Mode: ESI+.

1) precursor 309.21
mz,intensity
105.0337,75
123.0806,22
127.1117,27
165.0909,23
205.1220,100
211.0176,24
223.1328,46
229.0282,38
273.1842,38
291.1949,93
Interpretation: Not annotated. Eluted at 3.6 min.

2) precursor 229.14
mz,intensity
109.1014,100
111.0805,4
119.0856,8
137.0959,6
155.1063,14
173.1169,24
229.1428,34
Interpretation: Small ions: 155.1063 C9H15O2+. Eluted at 3.6 min.

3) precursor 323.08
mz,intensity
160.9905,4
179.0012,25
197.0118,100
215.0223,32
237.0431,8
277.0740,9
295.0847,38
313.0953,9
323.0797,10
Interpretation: Reads as metal adduct ion. Confidence 0.71. Eluted at 3.6 min.

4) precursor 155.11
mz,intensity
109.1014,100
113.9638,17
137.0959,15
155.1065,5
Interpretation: Unassigned. Eluted at 3.7 min.

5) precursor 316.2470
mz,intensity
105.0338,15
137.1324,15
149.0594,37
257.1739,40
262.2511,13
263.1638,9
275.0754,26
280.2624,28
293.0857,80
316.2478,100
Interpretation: Small ions: 137.1324 C10H17+. Eluted at 3.7 min.

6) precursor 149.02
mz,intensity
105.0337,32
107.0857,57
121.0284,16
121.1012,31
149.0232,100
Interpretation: Unknown. Eluted at 3.8 min.

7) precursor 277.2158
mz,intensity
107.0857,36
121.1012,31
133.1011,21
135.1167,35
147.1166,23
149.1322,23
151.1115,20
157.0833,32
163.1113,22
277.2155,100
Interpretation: Small ions: 151.1115 C10H15O+, 149.1322 C11H17+, 147.1166 C11H15+, 135.1167 C10H15+, 133.1011 C10H13+, 121.1012 C9H13+, 107.0857 C8H11+. Eluted at 3.8 min.

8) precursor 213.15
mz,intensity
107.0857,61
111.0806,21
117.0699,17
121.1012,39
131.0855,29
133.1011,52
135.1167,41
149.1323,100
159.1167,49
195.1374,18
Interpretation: Small ions: 159.1167 C12H15+, 149.1323 C11H17+, 135.1167 C10H15+, 121.1012 C9H13+, 111.0806 C7H11O+, 107.0857 C8H11+. Eluted at 3.8 min.

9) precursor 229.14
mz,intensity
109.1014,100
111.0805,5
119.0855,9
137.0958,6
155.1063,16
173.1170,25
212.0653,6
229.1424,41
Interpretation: Unassigned. Eluted at 3.8 min.

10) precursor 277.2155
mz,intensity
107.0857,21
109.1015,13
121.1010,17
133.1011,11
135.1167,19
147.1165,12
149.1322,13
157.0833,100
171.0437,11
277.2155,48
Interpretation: Small ions: 149.1322 C11H17+, 147.1165 C11H15+, 135.1167 C10H15+, 133.1011 C10H13+, 121.1010 C9H13+, 109.1015 C8H13+, 107.0857 C8H11+. Eluted at 3.9 min.

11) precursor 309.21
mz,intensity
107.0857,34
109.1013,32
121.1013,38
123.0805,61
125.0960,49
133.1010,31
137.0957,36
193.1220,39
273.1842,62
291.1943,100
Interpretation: Small ions: 133.1010 C10H13+, 121.1013 C9H13+, 109.1013 C8H13+, 107.0857 C8H11+. Eluted at 3.9 min.

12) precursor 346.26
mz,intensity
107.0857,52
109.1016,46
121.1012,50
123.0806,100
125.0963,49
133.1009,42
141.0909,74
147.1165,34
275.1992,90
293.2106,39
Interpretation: Small ions: 141.0909 C8H13O2+, 133.1009 C10H13+, 125.0963 C8H13O+, 123.0806 C8H11O+, 121.1012 C9H13+, 109.1016 C8H13+, 107.0857 C8H11+. Eluted at 3.9 min.

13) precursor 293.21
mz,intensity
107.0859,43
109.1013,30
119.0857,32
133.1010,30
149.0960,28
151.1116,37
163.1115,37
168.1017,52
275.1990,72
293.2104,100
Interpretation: Small ions: 163.1115 C11H15O+, 151.1116 C10H15O+, 149.0960 C10H13O+, 133.1010 C10H13+, 119.0857 C9H11+, 109.1013 C8H13+, 107.0859 C8H11+. Eluted at 4.0 min.

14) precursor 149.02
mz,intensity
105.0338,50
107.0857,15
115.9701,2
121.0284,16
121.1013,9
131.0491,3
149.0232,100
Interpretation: Unassigned. Eluted at 4.0 min.

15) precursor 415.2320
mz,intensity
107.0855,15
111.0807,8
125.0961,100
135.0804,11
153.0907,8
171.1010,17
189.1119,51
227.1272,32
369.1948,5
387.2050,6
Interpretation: Small ions: 135.0804 C9H11O+, 125.0961 C8H13O+, 111.0807 C7H11O+, 107.0855 C8H11+. Eluted at 4.0 min.

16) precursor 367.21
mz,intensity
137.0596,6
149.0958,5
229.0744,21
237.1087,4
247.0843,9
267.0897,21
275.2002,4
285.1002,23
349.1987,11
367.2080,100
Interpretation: Small ions: 149.0958 C10H13O+. Eluted at 4.0 min.

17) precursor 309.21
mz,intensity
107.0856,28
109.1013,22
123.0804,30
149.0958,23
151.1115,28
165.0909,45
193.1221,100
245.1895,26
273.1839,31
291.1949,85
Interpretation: Small ions: 109.1013 C8H13+, 107.0856 C8H11+. Eluted at 4.1 min.

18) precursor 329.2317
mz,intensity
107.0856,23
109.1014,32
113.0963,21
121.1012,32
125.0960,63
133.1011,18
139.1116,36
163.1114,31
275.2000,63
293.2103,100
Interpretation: Small ions: 139.1116 C9H15O+, 125.0960 C8H13O+, 121.1012 C9H13+, 113.0963 C7H13O+, 109.1014 C8H13+, 107.0856 C8H11+. Eluted at 4.1 min.

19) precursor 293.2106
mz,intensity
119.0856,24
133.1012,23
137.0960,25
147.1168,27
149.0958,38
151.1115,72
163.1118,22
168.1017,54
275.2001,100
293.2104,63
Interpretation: Small ions: 163.1118 C11H15O+, 151.1115 C10H15O+, 149.0958 C10H13O+, 147.1168 C11H15+, 137.0960 C9H13O+, 133.1012 C10H13+, 119.0856 C9H11+. Eluted at 4.1 min.

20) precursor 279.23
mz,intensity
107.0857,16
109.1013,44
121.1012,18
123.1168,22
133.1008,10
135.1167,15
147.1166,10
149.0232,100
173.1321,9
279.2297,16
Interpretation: Small ions: 147.1166 C11H15+, 135.1167 C10H15+, 133.1008 C10H13+, 123.1168 C9H15+, 121.1012 C9H13+. Eluted at 4.2 min.

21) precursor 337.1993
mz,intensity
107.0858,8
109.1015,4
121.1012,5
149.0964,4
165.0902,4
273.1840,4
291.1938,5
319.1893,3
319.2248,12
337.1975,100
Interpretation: Small ions: 149.0964 C10H13O+, 121.1012 C9H13+, 109.1015 C8H13+, 107.0858 C8H11+. Eluted at 4.2 min.

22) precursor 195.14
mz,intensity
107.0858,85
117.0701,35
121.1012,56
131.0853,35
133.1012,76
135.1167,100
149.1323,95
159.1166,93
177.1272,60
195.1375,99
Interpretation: Small ions: 107.0858 C8H11+. Eluted at 4.2 min.

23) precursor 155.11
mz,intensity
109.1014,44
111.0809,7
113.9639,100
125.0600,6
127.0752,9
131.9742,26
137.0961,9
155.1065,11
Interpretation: Not annotated. Eluted at 4.2 min.

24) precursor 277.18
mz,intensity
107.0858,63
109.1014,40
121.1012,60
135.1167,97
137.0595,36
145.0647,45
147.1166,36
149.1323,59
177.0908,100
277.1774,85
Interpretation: Small ions: 149.1323 C11H17+, 147.1166 C11H15+, 135.1167 C10H15+, 121.1012 C9H13+, 109.1014 C8H13+, 107.0858 C8H11+. Eluted at 4.2 min.

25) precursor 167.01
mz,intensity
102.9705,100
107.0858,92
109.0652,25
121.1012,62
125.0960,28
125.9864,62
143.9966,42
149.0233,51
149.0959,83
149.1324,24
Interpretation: Not annotated. Eluted at 4.2 min.

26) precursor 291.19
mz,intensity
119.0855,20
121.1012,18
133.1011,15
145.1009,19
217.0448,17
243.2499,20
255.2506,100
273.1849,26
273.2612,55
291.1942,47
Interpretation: Small ions: 145.1009 C11H13+, 133.1011 C10H13+, 121.1012 C9H13+, 119.0855 C9H11+. Eluted at 4.2 min.

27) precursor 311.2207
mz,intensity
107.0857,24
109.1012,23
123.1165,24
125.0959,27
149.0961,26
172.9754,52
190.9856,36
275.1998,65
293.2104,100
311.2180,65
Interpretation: Small ions: 149.0961 C10H13O+, 125.0959 C8H13O+, 123.1165 C9H15+, 109.1012 C8H13+, 107.0857 C8H11+. Eluted at 4.3 min.

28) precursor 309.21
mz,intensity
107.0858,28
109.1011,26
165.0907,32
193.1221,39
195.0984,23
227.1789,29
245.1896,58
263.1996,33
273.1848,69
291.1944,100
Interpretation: Small ions: 109.1011 C8H13+, 107.0858 C8H11+. Eluted at 4.4 min.

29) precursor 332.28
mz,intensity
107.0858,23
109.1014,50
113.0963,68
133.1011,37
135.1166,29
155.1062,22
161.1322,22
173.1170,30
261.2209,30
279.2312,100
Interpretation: Small ions: 173.1170 C9H17O3+, 113.0963 C7H13O+, 109.1014 C8H13+, 107.0858 C8H11+. Eluted at 4.4 min.

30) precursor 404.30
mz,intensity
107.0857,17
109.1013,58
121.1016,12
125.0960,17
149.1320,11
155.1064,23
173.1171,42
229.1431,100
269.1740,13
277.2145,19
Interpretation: Small ions: 173.1171 C9H17O3+, 155.1064 C9H15O2+, 149.1320 C11H17+, 125.0960 C8H13O+, 121.1016 C9H13+, 109.1013 C8H13+, 107.0857 C8H11+. Eluted at 4.4 min.

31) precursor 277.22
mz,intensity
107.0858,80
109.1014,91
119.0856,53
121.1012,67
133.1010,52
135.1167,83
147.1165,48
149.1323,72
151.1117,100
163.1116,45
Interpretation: Unassigned. Eluted at 4.5 min.

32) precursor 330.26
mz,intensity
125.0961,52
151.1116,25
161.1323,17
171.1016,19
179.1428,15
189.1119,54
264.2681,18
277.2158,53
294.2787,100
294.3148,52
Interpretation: Small ions: 125.0961 C8H13O+. Eluted at 4.5 min.

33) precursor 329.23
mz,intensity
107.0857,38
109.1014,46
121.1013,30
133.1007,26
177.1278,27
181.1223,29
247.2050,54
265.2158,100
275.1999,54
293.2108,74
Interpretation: Small ions: 133.1007 C10H13+, 121.1013 C9H13+, 109.1014 C8H13+, 107.0857 C8H11+. Eluted at 4.6 min.

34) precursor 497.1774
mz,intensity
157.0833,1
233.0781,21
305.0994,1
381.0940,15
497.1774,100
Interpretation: Unknown. Eluted at 4.6 min.

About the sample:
The study covers: Homo sapiens, Felis catus
MS platform: qExactive
Extract: 70% methanol swab extract
Method: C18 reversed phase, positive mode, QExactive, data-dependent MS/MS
Dataset: Fermentation Festival Samples GNPS
Keywords: Fermentation
